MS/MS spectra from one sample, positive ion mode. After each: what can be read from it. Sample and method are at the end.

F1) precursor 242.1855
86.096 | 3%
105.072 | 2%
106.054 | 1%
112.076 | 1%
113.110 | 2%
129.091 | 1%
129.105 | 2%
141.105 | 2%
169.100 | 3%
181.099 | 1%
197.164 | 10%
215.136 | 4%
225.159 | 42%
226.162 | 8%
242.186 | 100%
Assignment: C12H24N3O2+; most likely C12H23N3O2 as [M+H]+. No structure assigned. tR 47 s.
Peaks: 86.096 C5H12N+; 197.164 C11H21N2O+ (loss of CH3NO); 225.159 C12H21N2O2+ (loss of NH3); 242.186 C12H24N3O2+ (precursor)
Ranked candidates for C12H23N3O2 [M+H]+: 3-(4-aminobutyl)-6-(2-methylpropyl)piperazine-2,5-dione, CC(C)CC1NC(=O)C(CCCCN)NC1=O, p=40%; 3-(4-aminobutyl)-6-[(2S)-butan-2-yl]piperazine-2,5-dione, CCC(C)C1NC(=O)C(CCCCN)NC1=O (in silico), p=10%; other, p=50%

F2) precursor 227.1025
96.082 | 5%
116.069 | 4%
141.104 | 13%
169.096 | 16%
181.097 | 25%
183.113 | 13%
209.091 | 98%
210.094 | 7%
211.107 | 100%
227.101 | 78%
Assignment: Best ion formula, uncertain: C10H15N2O4+. Possibly formed in the source. tR 50 s.
Peaks: 96.082 C6H10N+; 116.069 C5H10NO2+; 141.104 C7H13N2O+ (loss of C3H2O3); 169.096 C8H13N2O2+ (loss of C2H2O2); 181.097 C9H13N2O2+ (loss of CH2O2); 183.113 C9H15N2O2+ (loss of CO2); 209.091 C10H13N2O3+ (loss of H2O); 227.101 C10H15N2O4+ (precursor)

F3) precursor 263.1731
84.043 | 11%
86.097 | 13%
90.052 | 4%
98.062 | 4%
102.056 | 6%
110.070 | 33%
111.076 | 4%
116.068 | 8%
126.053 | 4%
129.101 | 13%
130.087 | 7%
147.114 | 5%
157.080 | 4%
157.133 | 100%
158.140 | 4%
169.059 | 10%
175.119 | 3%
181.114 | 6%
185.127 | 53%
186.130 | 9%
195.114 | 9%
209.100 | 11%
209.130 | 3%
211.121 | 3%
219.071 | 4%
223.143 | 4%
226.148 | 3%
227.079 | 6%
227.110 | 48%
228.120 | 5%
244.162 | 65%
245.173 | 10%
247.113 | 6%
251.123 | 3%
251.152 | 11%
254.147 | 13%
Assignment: Precursor loses C6H6 to 185.127. Low-mass fragments fit 102.056 C4H8NO2+, 86.097 C5H12N+. tR 50 s.

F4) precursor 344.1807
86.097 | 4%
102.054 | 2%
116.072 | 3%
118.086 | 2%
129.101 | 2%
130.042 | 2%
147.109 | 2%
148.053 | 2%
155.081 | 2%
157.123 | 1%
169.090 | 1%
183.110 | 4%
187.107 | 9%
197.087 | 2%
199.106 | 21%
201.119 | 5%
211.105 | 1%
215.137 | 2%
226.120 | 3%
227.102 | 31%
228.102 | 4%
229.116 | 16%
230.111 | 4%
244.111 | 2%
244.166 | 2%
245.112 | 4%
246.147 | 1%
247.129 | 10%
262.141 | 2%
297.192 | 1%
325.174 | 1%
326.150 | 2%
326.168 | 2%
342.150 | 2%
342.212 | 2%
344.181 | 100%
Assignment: Tentatively Pro-Glu-Val, CC(C)C(NC(=O)C(CCC(=O)O)NC(=O)C1CCCN1)C(=O)O or a related isomer (C15H25N3O6, [M+H]+). Likely class: Carboxylic acids and derivatives. tR 51 s.
Peaks: 86.097 C5H12N+; 102.054 C4H8NO2+; 116.072 C5H10NO2+; 118.086 C5H12NO2+; 129.101 C6H13N2O+; 155.081 C7H11N2O2+; 157.123 C9H17O2+; 183.110 C9H15N2O2+; 187.107 C8H15N2O3+; 199.106 C9H15N2O3+; 215.137 C10H19N2O3+; 226.120 C10H16N3O3+; 227.102 C10H15N2O4+; 228.102 C14H14NO2+; 229.116 C10H17N2O4+; 230.111 C9H16N3O4+; 244.111 C13H14N3O2+; 244.166 C11H22N3O3+; 245.112 C10H17N2O5+ (loss of C5H9NO); 246.147 C10H20N3O4+ (loss of C5H6O2); 247.129 C10H19N2O5+ (loss of C5H7NO); 326.168 C15H24N3O5+ (loss of H2O); 344.181 C15H26N3O6+ (precursor)
Ranked candidates for C15H25N3O6 [M+H]+: Pro-Glu-Val, CC(C)C(NC(=O)C(CCC(=O)O)NC(=O)C1CCCN1)C(=O)O, p=60%; other, p=40%

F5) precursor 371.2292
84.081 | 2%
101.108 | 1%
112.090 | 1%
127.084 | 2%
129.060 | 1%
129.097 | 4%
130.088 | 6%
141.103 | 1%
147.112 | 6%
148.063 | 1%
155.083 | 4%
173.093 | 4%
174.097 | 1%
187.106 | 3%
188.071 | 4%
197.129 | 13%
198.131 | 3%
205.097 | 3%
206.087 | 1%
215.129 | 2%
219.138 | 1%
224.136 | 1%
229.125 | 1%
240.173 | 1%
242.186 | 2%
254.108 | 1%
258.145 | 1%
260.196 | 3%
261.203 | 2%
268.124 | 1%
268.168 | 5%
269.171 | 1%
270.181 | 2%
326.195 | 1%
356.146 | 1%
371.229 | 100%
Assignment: C17H31N4O5+; most likely C17H30N4O5 as [M+H]+. No structure assigned. A better scan would help confirm this. tR 56 s.
Peaks: 84.081 C5H10N+; 101.108 C5H13N2+; 130.088 C6H12NO2+; 141.103 C7H13N2O+; 147.112 C6H15N2O2+; 155.083 C7H11N2O2+; 173.093 C7H13N2O3+; 187.106 C8H15N2O3+; 188.071 C11H10NO2+; 197.129 C10H17N2O2+; 215.129 C11H19O4+; 219.138 C14H19O2+; 242.186 C12H24N3O2+; 258.145 C11H20N3O4+; 260.196 C12H26N3O3+; 261.203 C14H29O4+; 270.181 C13H24N3O3+; 371.229 C17H31N4O5+ (precursor)
Ranked candidates for C17H30N4O5 [M+H]+: Pyroglutamylisoleucyllysine, CCC(C)C(NC(=O)C1CCC(=O)N1)C(=O)NC(CCCCN)C(=O)O, p=10%; PyroGlu-Leu-Lys, CC(C)CC(NC(=O)C1CCC(=O)N1)C(=O)NC(CCCCN)C(=O)O, p=9%; other, p=81%

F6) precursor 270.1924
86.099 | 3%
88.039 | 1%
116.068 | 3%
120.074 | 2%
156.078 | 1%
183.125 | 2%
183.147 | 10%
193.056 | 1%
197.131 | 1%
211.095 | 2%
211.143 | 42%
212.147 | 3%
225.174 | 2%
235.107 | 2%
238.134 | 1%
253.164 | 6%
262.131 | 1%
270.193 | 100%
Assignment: Best ion formula, uncertain: C12H24N5O2+. A better scan would help confirm this. tR 59 s.
Peaks: 183.125 C8H15N4O+ (loss of C4H9NO); 211.143 C11H19N2O2+ (loss of CH5N3); 253.164 C12H21N4O2+ (loss of NH3); 270.193 C12H24N5O2+ (precursor)
Ranked candidates for C12H23N5O2 [M+H]+: cyclo(L-Leu-Arg), CC(C)CC1NC(=O)C(CCCNC(=N)N)NC1=O, p=24%; CCC(C)C1NC(=O)C(CCCNC(=N)N)NC1=O (in silico), p=3%; other, p=73%

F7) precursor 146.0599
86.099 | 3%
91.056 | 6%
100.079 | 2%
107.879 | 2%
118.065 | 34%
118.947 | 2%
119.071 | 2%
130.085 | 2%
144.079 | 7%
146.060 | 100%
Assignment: Ion formula C9H8NO+; adduct and structure open. A better scan would help confirm this. tR 62 s.
Peaks: 91.056 C7H7+ (loss of C2HNO); 118.065 C8H8N+ (loss of CO); 146.060 C9H8NO+ (precursor)

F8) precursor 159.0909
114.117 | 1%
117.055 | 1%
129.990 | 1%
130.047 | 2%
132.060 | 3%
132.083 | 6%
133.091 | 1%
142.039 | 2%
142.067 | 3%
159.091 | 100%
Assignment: C10H11N2+; most likely C10H10N2 as [M+H]+. No structure assigned. tR 70 s.

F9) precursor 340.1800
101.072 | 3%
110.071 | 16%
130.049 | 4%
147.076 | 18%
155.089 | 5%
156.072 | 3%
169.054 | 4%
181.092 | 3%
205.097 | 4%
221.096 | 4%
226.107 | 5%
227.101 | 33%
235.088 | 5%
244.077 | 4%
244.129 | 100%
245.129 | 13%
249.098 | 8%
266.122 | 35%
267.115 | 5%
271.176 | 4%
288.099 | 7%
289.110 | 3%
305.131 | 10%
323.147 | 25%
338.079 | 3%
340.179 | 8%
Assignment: Tentatively Alogliptin, Cn1c(=O)cc(N2CCCC(N)C2)n(Cc2ccccc2C#N)c1=O or a related isomer (C18H21N5O2, [M+H]+). A better scan would help confirm this. tR 71 s.
Peaks: 110.071 C5H8N3+; 226.107 C12H12N5+; 235.088 C15H11N2O+; 245.129 C14H17N2O2+ (loss of C4H5N3); 267.115 C16H15N2O2+ (loss of C2H7N3); 323.147 C18H19N4O2+ (loss of NH3); 340.179 C18H22N5O2+ (precursor)
Ranked candidates for C18H21N5O2 [M+H]+: Alogliptin, Cn1c(=O)cc(N2CCCC(N)C2)n(Cc2ccccc2C#N)c1=O, p=31%; other, p=69%

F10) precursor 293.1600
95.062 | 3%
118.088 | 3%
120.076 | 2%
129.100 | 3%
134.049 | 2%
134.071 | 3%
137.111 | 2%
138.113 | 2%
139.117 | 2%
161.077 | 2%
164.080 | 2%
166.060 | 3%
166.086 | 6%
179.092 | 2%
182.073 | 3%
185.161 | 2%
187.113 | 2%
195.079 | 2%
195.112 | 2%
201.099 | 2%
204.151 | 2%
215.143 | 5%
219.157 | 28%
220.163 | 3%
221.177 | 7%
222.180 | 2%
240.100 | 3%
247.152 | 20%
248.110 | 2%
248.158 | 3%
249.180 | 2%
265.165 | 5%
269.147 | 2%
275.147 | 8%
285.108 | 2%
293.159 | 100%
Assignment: Best ion formula, uncertain: C14H21N4O3+. tR 75 s.
Peaks: 118.088 C5H12NO2+; 120.076 C3H10N3O2+; 129.100 C6H13N2O+; 134.071 C7H8N3+; 164.080 C8H10N3O+; 166.060 C7H8N3O2+; 166.086 C9H12NO2+; 179.092 C8H11N4O+; 195.112 C10H15N2O2+ (loss of C4H6N2O); 201.099 C7H13N4O3+ (loss of C7H8); 204.151 C12H18N3+ (loss of C2H3NO3); 221.177 C12H21N4+ (loss of C2O3); 247.152 C13H19N4O+ (loss of CH2O2); 265.165 C13H21N4O2+ (loss of CO); 275.147 C14H19N4O2+ (loss of H2O); 293.159 C14H21N4O3+ (precursor)

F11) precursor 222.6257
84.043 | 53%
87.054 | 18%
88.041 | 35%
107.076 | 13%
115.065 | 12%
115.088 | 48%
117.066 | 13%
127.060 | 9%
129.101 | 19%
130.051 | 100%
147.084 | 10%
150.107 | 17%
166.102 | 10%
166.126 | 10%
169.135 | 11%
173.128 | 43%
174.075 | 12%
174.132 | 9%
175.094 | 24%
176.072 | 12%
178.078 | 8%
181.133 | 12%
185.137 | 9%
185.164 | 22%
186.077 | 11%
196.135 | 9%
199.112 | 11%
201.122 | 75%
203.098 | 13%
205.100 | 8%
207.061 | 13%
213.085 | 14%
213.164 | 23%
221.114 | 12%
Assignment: Not annotated. tR 76 s.

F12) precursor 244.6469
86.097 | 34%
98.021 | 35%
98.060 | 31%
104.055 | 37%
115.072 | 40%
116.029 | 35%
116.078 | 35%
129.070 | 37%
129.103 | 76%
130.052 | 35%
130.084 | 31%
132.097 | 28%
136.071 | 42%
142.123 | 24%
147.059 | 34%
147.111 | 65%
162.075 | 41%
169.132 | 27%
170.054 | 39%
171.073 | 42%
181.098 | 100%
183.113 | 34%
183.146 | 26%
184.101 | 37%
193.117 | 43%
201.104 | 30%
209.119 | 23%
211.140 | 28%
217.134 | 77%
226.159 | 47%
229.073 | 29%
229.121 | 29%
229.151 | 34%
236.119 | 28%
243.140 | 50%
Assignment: Not annotated. tR 78 s.

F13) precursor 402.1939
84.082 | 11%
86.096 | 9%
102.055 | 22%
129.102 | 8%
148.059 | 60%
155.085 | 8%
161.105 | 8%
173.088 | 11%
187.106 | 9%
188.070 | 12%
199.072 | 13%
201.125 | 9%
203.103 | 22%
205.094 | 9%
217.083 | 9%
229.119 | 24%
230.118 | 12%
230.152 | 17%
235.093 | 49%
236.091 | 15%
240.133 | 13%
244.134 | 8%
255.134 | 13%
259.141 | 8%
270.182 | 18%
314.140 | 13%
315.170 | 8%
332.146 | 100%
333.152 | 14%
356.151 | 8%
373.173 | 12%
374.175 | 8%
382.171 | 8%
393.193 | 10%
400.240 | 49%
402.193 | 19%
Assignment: Low-mass fragments fit 102.055 C4H8NO2+, 86.096 C5H12N+, 84.082 C5H10N+. tR 80 s.

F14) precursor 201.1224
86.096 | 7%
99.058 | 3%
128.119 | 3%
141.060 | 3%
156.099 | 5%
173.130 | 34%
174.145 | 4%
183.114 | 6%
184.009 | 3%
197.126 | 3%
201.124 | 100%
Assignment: C9H17N2O3+; most likely C9H16N2O3 as [M+H]+. No structure assigned. Likely class: Carboxylic acids and derivatives. A better scan would help confirm this. tR 82 s.
Peaks: 86.096 C5H12N+; 173.130 C8H17N2O2+ (loss of CO); 183.114 C9H15N2O2+ (loss of H2O); 201.124 C9H17N2O3+ (precursor)
Ranked candidates for C9H16N2O3 [M+H]+: CC(C)CC1N=C(O)C(CO)N=C1O, p=30%; Cyclo-(Ile-Ser), CCC(C)C1NC(=O)C(CO)NC1=O, p=24%; other, p=46%

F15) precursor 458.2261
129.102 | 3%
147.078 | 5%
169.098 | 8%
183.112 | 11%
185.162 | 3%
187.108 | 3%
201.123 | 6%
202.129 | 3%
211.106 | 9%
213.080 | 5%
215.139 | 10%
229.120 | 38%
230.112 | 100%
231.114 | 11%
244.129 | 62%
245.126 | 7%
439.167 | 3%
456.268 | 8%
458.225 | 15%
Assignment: C19H32N5O8+; most likely C19H31N5O8 as [M+H]+. No structure assigned. tR 82 s.
Peaks: 169.098 C8H13N2O2+; 183.112 C9H15N2O2+; 201.123 C9H17N2O3+; 215.139 C10H19N2O3+; 230.112 C9H16N3O4+; 244.129 C10H18N3O4+; 458.225 C19H32N5O8+ (precursor)
Ranked candidates for C19H31N5O8 [M+H]+: CC(C)C(NC(=O)C(N)CCC(=O)O)C(=O)N1CCCC1C(=O)NC(CC(N)=O)C(=O)O (in silico), p=16%; other, p=84%

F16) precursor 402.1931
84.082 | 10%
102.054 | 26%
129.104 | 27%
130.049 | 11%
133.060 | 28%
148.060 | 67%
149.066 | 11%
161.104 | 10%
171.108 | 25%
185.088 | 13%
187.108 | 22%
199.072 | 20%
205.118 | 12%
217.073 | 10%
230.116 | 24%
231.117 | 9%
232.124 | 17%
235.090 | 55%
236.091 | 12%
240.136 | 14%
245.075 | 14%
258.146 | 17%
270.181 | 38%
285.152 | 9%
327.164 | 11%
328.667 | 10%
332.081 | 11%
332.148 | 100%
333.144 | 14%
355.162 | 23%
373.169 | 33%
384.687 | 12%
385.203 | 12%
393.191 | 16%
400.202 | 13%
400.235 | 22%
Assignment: Precursor loses C2H5NO2 to 327.164. Low-mass fragments fit 129.104 C6H13N2O+, 102.054 C4H8NO2+, 84.082 C5H10N+. tR 83 s.

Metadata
Species: Staphylococcus epidermidis
Instrument: maXis
Run details: setting: healthy human skin isolate; material: bacterial culture supernatant extract; medium: Tryptic Soy Broth; extract: methanol
Project: Staphylococcus healthy skin isolates
Repository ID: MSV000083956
